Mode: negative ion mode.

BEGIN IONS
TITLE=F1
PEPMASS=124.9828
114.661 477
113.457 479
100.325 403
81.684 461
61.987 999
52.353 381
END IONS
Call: Reads as inorganic or metal-containing ion. This scan alone may not settle the call. Retention time: 3.0 min. Collision energy 30.

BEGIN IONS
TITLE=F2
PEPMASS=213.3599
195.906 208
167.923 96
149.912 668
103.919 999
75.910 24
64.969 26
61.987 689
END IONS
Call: Reads as inorganic or metal-containing ion. Retention time: 3.1 min. Collision energy 30.

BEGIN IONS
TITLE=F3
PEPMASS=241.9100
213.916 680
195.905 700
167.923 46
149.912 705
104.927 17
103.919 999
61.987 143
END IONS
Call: Reads as inorganic or metal-containing ion. The spectrum may be mixed. Retention time: 3.2 min. Collision energy 30.

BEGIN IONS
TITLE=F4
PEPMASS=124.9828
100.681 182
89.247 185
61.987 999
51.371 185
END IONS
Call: Reads as inorganic or metal-containing ion. This scan alone may not settle the call. Retention time: 3.1 min. Collision energy 30.

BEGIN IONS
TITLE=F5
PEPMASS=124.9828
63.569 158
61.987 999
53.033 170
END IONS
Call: Reads as inorganic or metal-containing ion. This scan alone may not settle the call. Retention time: 3.0 min. Collision energy 30.

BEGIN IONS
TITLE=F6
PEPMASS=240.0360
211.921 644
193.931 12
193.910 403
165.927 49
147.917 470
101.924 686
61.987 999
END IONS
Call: Reads as inorganic or metal-containing ion. Retention time: 3.2 min. Collision energy 30.

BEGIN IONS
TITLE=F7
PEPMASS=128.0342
128.034 999 C5H6NO3- (precursor)
103.170 11
89.981 12
82.028 39 C4H4NO- (loss of CH2O2)
52.661 11
END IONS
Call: The ion is C5H6NO3-. This scan alone may not settle the call. Retention time: 3.2 min. Collision energy 30.

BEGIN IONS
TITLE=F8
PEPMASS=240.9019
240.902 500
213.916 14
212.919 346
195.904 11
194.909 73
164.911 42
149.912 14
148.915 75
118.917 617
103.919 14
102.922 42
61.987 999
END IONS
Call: Reads as inorganic or metal-containing ion. Retention time: 3.0 min. Collision energy 30.

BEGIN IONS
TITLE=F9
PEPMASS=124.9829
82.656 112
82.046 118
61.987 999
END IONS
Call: Reads as inorganic or metal-containing ion. This scan alone may not settle the call. Retention time: 3.2 min. Collision energy 30.

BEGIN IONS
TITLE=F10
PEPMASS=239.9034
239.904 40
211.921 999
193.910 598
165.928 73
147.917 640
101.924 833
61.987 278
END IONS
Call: Reads as inorganic or metal-containing ion. Retention time: 3.0 min. Collision energy 30.

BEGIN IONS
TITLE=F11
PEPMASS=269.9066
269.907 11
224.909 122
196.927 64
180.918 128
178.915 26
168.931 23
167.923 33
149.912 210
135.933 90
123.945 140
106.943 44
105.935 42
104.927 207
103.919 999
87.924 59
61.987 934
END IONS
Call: Reads as inorganic or metal-containing ion. Retention time: 3.1 min. Collision energy 30.

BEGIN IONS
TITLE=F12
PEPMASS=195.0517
195.052 889 C7H7N4O3- (precursor)
177.068 16
177.041 614 C7H5N4O2- (loss of H2O)
168.040 13
153.041 52 C5H5N4O2- (loss of C2H2O)
152.046 430 C6H6N3O2- (loss of HNCO)
151.025 56 C5H3N4O2- (loss of C2H4O)
149.912 180
118.917 61
109.040 354 C5H5N2O- (loss of C2H2N2O2)
103.919 999
102.922 16
82.028 57 C4H4NO- (loss of C3H3N3O2)
67.029 21
61.987 63
END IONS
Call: Tentative composition C7H7N4O3-. Retention time: 3.0 min. Collision energy 30.

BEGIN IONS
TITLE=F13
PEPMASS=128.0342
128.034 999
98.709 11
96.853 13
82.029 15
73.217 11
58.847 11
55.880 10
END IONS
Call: The ion is C5H6NO3-. This scan alone may not settle the call. Retention time: 3.3 min. Collision energy 30.

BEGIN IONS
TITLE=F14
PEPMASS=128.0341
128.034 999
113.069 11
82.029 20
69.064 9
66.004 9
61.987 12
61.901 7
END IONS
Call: The ion is C5H6NO3-. This scan alone may not settle the call. Retention time: 3.3 min. Collision energy 30.

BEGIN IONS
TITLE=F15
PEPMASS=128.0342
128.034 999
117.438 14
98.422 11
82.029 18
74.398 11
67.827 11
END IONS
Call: The ion is C5H6NO3-. This scan alone may not settle the call. Retention time: 3.1 min. Collision energy 30.

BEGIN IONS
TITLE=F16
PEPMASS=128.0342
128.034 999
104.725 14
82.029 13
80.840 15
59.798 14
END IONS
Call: The ion is C5H6NO3-. This scan alone may not settle the call. Retention time: 3.2 min. Collision energy 30.

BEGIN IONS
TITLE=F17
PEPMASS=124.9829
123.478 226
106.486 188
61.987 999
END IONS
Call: Reads as inorganic or metal-containing ion. This scan alone may not settle the call. Retention time: 3.1 min. Collision energy 30.

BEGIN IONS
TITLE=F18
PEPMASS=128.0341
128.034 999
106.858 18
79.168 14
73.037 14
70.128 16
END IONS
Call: Tentative composition C5H6NO3-. This scan alone may not settle the call. Retention time: 3.0 min. Collision energy 30.

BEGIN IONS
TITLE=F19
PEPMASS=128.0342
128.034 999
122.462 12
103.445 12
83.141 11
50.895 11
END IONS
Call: The ion is C5H6NO3-. This scan alone may not settle the call. Retention time: 3.1 min. Collision energy 30.

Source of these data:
Organism: Arabidopsis thaliana
MS platform: Thermo Q Exactive HF hybrid Orbitrap
Preparation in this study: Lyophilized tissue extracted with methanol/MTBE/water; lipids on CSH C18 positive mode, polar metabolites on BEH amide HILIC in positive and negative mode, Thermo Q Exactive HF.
Method: HILIC amide, negative mode
Material: plant tissue
Dataset: Arabidopsis Nit1 knockout metabolomics
